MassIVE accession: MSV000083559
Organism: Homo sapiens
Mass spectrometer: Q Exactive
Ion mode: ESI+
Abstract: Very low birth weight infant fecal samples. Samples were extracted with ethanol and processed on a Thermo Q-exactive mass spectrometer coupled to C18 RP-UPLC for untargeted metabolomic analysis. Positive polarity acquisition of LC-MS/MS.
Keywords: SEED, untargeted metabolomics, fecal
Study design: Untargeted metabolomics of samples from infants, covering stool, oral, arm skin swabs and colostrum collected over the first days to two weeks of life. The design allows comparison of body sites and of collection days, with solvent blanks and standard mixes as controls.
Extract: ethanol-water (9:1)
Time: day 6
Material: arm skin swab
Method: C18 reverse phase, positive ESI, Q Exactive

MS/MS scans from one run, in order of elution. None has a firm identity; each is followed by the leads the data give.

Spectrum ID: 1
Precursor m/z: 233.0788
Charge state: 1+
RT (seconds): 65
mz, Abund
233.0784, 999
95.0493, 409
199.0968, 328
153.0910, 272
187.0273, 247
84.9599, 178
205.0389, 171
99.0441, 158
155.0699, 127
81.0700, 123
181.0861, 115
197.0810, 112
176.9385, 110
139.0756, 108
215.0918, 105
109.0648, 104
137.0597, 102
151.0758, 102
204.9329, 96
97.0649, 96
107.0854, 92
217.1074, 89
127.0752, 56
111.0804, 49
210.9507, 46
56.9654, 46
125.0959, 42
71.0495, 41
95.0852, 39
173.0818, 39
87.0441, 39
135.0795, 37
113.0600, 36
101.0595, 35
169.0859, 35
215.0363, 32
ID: Best ion formula, uncertain: C11H14NaO4+. This scan alone may not settle the call. Confidence 0.86.

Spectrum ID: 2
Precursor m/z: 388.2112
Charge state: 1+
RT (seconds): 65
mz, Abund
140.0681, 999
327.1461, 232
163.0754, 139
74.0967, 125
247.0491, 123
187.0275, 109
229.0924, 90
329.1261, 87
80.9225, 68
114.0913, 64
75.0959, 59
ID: Best ion formula, uncertain: C22H30NO5+. This scan alone may not settle the call. Much of the strong signal is not assigned to this ion.

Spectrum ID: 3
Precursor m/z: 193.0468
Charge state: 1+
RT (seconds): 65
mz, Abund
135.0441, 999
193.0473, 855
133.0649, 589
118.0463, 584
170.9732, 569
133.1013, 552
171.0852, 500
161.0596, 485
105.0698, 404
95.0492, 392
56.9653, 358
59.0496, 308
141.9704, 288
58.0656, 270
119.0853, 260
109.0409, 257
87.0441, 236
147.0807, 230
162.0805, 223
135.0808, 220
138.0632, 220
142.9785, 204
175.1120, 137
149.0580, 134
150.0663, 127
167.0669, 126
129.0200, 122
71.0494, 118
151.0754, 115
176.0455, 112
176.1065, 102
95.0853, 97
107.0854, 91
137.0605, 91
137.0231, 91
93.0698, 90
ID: Precursor loses CO2 to 149.0580. Best ion formula, uncertain: C8H10NaO4+. Much of the strong signal is not assigned to this ion.

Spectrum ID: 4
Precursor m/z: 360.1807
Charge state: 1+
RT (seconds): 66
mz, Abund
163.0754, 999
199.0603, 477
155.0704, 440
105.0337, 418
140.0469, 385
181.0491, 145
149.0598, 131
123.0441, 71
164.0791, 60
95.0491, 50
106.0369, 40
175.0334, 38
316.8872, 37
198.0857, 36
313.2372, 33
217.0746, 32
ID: Best ion formula, uncertain: C20H26NO5+. Confidence 0.81.
Structure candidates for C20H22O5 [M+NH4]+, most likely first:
Di(propylene glycol) dibenzoate, CC(COCC(C)OC(=O)c1ccccc1)OC(=O)c1ccccc1 0.32
2-(2-benzoyloxypropoxy)propyl benzoate, CC(COC(=O)c1ccccc1)OCC(C)OC(=O)c1ccccc1 0.10
3-(3-benzoyloxypropoxy)propyl benzoate, O=C(OCCCOCCCOC(=O)c1ccccc1)c1ccccc1 0.09
2-(1-benzoyloxypropan-2-yloxy)propyl benzoate, CC(COC(=O)c1ccccc1)OC(C)COC(=O)c1ccccc1 0.04
none of these 0.45

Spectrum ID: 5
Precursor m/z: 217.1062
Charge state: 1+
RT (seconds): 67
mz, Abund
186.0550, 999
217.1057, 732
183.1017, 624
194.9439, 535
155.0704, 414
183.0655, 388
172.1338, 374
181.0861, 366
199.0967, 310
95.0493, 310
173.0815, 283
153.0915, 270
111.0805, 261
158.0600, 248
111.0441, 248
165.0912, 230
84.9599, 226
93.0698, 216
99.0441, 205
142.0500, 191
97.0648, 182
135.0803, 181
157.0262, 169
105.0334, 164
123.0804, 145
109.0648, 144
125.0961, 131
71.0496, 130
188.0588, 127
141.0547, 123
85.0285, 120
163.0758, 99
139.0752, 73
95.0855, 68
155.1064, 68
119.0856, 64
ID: Precursor loses H2O to 199.0967. Best ion formula, uncertain: C9H14N4NaO+. This scan alone may not settle the call.

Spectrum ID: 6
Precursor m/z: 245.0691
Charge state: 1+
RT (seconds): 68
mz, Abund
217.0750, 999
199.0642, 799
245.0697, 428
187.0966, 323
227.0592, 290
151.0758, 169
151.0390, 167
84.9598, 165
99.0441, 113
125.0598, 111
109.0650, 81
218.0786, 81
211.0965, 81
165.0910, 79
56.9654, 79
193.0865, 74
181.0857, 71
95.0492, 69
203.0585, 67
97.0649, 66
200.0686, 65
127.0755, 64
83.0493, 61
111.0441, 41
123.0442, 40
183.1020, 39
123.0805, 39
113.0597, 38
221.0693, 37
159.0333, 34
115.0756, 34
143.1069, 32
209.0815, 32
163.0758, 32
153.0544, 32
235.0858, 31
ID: Precursor loses H2O to 227.0592, CO to 217.0750, CH2O2 to 199.0642. No formula scored well. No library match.

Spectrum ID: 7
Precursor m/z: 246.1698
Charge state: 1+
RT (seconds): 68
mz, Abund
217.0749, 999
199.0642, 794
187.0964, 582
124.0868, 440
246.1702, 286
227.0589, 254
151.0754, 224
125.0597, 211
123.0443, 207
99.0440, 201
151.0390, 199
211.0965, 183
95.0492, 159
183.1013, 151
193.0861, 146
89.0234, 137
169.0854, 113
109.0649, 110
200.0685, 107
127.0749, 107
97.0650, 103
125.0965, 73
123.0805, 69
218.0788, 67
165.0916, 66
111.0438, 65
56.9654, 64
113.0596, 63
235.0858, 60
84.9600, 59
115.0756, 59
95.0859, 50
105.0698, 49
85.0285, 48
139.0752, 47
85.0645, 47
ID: Precursor loses C3H9N to 187.0964. Fragment formulas: 187.0964 C9H15O4+, 151.0754 C9H11O2+, 125.0597 C7H9O2+. Likely formula C12H24NO4 ([M]+, ion C12H24NO4+).

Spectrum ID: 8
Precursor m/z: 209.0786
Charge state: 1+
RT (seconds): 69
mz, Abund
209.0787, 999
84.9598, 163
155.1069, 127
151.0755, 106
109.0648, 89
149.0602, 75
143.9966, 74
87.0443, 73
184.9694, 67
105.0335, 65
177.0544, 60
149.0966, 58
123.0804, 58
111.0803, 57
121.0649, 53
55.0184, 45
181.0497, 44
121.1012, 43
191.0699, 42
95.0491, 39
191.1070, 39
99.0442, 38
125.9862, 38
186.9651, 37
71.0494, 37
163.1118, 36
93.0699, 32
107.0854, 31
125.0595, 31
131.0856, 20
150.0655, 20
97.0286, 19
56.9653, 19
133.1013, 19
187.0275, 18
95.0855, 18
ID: Ion formula C9H14NaO4+; adduct and structure open. This ion alone may not settle the call.
